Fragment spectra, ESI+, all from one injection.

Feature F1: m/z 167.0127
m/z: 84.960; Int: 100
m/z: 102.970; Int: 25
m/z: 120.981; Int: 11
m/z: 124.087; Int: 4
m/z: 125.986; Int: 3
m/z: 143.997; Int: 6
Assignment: Likely calcium adduct ion: CaC5H7N2O2+. Eluted at 3.7 min.

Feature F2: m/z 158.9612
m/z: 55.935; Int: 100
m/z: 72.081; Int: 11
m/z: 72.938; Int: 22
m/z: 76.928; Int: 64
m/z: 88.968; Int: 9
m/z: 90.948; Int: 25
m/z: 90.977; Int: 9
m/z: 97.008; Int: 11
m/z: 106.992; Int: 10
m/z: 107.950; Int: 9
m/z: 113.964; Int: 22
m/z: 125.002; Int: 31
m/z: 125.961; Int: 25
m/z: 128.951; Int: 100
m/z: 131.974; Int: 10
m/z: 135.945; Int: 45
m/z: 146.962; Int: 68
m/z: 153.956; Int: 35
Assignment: Likely inorganic or metal-containing ion. Eluted at 3.8 min.

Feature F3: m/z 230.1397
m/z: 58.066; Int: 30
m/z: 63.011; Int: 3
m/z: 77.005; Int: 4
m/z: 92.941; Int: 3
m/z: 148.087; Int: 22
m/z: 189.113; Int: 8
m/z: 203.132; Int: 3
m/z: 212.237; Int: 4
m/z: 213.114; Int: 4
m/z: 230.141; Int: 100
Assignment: Ion formula C12H16N5+; adduct and structure open. This scan alone may not settle the call. Eluted at 3.8 min.
Fragment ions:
  230.141 = C12H16N5+ precursor
  213.114 = C12H13N4+
  189.113 = C10H13N4+
  148.087 = C8H10N3+
  58.066 = C3H8N+

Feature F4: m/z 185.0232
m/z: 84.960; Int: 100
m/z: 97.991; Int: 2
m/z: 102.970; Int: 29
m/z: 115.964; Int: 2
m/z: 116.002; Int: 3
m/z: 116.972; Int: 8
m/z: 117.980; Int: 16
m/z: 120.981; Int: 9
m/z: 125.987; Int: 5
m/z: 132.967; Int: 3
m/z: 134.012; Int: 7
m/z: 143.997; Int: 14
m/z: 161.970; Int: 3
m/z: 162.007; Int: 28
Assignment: Likely calcium adduct ion: CaC5H9N2O3+. Eluted at 3.8 min.

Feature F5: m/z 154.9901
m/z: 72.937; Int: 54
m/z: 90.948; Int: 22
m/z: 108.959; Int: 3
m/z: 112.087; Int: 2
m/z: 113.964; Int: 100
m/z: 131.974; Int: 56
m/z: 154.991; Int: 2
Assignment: Likely inorganic or metal-containing ion. Eluted at 3.8 min.

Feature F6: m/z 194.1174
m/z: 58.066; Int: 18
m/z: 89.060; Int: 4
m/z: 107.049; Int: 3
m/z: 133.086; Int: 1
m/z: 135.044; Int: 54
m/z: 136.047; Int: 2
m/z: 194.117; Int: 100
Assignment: Ion C11H16NO2+, likely [M]+ of C11H16NO2; structure open. Eluted at 3.8 min.
Candidates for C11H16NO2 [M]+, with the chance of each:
  (4-carboxyphenyl)methyl-trimethylazanium, C[N+](C)(C)Cc1ccc(C(=O)O)cc1 (57%)
  (3-carboxyphenyl)methyl-trimethylazanium, C[N+](C)(C)Cc1cccc(C(=O)O)c1 (6%)
  not listed (37%)
Fragment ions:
  194.117 = C11H16NO2+ precursor
  135.044 = C8H7O2+
  107.049 = C7H7O+
  58.066 = C3H8N+

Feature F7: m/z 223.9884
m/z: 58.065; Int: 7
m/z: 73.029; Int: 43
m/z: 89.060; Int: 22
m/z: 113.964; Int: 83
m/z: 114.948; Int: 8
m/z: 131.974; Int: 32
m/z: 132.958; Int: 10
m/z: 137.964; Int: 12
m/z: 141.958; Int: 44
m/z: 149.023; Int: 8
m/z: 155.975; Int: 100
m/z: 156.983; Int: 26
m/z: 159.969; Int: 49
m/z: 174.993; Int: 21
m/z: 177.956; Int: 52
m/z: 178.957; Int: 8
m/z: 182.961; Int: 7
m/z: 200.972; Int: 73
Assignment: Likely inorganic or metal-containing ion. Eluted at 3.9 min.

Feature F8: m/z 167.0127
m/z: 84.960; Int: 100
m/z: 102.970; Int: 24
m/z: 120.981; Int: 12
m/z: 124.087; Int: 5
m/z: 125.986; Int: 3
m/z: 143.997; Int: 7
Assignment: Likely calcium adduct ion: CaC5H7N2O2+. Eluted at 3.9 min.

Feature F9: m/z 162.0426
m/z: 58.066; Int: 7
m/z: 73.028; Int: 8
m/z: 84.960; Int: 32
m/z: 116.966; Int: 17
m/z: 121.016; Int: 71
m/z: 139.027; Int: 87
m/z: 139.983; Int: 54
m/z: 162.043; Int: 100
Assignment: Low-mass fragments fit 58.066 C3H8N+. Eluted at 3.9 min.

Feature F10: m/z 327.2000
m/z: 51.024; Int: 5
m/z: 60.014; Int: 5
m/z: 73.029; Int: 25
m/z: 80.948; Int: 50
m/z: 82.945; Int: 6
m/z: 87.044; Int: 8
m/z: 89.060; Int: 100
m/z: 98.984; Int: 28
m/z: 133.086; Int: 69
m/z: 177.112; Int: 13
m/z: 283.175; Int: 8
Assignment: [M+H]+ of C14H30O8, probably heptaethylene glycol, OCCOCCOCCOCCOCCOCCOCCO. Eluted at 4.0 min.
Candidates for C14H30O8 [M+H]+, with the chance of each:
  heptaethylene glycol, OCCOCCOCCOCCOCCOCCOCCO (72%)
  not listed (28%)
Fragment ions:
  283.175 = C12H27O7+
  177.112 = C8H17O4+ from *CCOCCOCCOCCO
  133.086 = C6H13O3+ from *CCOCCOCCO
  89.060 = C4H9O2+ from *CCOCCO
  87.044 = C4H7O2+
  73.029 = C3H5O2+

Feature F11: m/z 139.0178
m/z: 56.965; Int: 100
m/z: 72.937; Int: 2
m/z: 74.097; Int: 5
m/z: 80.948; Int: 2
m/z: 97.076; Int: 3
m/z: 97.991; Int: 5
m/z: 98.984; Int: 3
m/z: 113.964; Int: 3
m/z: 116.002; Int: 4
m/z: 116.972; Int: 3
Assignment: Likely inorganic or metal-containing ion. Eluted at 4.0 min.

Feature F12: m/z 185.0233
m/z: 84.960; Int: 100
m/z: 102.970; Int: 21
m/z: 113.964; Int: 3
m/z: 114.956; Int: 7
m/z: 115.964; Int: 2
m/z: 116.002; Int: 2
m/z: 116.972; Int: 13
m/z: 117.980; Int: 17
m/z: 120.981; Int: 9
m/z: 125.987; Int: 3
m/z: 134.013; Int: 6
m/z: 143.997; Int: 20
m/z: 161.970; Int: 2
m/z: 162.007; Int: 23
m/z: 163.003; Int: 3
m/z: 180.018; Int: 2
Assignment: Likely calcium adduct ion: CaC5H9N2O3+. Eluted at 4.0 min.

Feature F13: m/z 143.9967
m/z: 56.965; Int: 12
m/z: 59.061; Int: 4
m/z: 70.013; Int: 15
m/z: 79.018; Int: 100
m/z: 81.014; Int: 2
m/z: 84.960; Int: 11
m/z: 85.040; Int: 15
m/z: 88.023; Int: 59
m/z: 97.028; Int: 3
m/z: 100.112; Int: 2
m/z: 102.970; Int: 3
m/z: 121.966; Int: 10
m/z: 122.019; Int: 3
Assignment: Low-mass fragments fit 79.018 C5H3O+. Eluted at 4.0 min.

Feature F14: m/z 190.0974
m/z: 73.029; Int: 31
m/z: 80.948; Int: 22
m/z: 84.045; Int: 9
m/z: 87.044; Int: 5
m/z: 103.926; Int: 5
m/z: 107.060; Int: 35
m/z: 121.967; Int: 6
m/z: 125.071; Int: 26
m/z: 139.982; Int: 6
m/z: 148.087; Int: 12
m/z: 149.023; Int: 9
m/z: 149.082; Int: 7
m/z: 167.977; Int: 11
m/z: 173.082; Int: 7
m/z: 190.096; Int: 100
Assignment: Neutral losses: C2H2O to 148.087. Low-mass fragments fit 107.060 C6H7N2+, 84.045 C4H6NO+. Often a marker: 84.045 (glutamate or glutamine fragment); isomers are possible. Eluted at 4.0 min.

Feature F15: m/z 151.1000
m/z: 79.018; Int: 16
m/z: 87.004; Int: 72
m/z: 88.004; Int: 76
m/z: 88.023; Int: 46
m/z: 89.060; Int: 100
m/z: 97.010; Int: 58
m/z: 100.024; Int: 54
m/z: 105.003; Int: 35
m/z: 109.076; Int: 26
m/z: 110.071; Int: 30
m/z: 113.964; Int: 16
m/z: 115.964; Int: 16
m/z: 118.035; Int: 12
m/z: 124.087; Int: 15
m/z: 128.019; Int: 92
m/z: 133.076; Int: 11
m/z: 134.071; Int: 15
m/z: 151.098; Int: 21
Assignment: Low-mass fragments fit 79.018 C5H3O+. Eluted at 4.0 min.

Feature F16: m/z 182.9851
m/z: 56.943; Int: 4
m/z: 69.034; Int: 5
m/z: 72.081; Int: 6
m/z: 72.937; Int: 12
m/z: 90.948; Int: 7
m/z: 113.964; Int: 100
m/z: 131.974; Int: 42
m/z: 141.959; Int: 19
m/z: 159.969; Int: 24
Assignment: Likely inorganic or metal-containing ion. Eluted at 4.0 min.

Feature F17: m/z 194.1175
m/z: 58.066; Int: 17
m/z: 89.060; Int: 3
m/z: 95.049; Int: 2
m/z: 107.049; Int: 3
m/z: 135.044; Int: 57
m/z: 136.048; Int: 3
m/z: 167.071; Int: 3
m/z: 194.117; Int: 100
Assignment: Ion C11H16NO2+, likely [M]+ of C11H16NO2; structure open. Eluted at 4.0 min.
Candidates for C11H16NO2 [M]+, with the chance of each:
  (4-carboxyphenyl)methyl-trimethylazanium, C[N+](C)(C)Cc1ccc(C(=O)O)cc1 (57%)
  (3-carboxyphenyl)methyl-trimethylazanium, C[N+](C)(C)Cc1cccc(C(=O)O)c1 (6%)
  not listed (37%)
Fragment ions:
  194.117 = C11H16NO2+ precursor
  135.044 = C8H7O2+
  107.049 = C7H7O+
  58.066 = C3H8N+

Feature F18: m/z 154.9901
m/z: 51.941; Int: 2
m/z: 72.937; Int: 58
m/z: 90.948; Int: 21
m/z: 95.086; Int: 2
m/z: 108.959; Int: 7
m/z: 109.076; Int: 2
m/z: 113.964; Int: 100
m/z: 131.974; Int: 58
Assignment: Likely inorganic or metal-containing ion. Eluted at 4.0 min.

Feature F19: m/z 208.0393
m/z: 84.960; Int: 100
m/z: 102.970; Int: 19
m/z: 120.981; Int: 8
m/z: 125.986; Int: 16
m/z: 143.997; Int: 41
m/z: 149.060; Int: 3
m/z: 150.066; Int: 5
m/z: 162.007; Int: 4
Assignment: Likely calcium adduct ion: CaC7H10N3O2+. Eluted at 4.1 min.

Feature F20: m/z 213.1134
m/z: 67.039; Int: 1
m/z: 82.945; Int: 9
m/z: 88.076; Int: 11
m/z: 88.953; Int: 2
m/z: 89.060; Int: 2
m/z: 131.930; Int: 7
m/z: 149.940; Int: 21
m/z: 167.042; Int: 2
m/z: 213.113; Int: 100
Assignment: Likely inorganic or metal-containing ion. Eluted at 4.1 min.

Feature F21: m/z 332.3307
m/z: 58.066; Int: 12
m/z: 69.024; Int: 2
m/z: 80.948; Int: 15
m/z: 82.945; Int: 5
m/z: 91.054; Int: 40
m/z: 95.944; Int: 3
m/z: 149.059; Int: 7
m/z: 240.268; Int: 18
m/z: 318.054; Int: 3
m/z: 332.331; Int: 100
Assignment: Likely Benzyl-dimethyl-tetradecylammonium, CCCCCCCCCCCCCC[N+](C)(C)Cc1ccccc1 or a close isomer (C23H42N, [M]+). Eluted at 4.2 min.
Candidates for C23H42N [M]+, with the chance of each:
  Benzyl-dimethyl-tetradecylammonium, CCCCCCCCCCCCCC[N+](C)(C)Cc1ccccc1 (82%)
  not listed (18%)
Fragment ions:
  332.331 = C23H42N+ precursor
  240.268 = C16H34N+
  91.054 = C7H7+
  58.066 = C3H8N+

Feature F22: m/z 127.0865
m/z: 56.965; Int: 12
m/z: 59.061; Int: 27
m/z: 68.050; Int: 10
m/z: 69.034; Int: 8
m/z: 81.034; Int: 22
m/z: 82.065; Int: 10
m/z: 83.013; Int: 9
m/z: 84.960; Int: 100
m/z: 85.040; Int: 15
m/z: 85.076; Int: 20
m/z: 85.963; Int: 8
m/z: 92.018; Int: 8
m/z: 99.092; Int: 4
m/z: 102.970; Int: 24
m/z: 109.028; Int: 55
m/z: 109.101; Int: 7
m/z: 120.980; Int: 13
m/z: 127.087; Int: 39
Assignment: Ion C6H11N2O+, likely [M+H]+ of C6H10N2O; structure open. Eluted at 4.2 min.

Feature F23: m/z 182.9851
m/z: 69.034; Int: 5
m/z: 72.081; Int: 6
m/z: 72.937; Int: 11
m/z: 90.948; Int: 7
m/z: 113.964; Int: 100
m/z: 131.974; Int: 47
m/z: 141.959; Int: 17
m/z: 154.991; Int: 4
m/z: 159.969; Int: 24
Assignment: Likely inorganic or metal-containing ion. Eluted at 4.2 min.

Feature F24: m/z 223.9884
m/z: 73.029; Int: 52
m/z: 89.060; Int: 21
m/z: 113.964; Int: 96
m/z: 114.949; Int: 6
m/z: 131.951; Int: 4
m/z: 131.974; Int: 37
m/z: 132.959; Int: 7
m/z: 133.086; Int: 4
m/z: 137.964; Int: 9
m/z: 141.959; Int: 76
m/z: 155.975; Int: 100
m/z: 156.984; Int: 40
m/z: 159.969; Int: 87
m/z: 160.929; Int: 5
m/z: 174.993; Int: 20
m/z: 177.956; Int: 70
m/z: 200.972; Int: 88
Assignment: Likely inorganic or metal-containing ion. Eluted at 4.2 min.

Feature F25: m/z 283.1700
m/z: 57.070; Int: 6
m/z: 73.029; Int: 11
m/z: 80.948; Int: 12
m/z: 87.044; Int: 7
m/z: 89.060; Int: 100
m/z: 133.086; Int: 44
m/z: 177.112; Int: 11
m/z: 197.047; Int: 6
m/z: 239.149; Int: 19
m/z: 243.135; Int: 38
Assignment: Ion formula C19H23O2+; adduct and structure open. This scan alone may not settle the call. Much of the strong signal is not assigned to this ion. Eluted at 4.3 min.

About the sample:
Instrument: Q Exactive
Method: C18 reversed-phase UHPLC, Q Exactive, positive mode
Run type: blank
Data set: EMP 500 Metabolomics
Keywords: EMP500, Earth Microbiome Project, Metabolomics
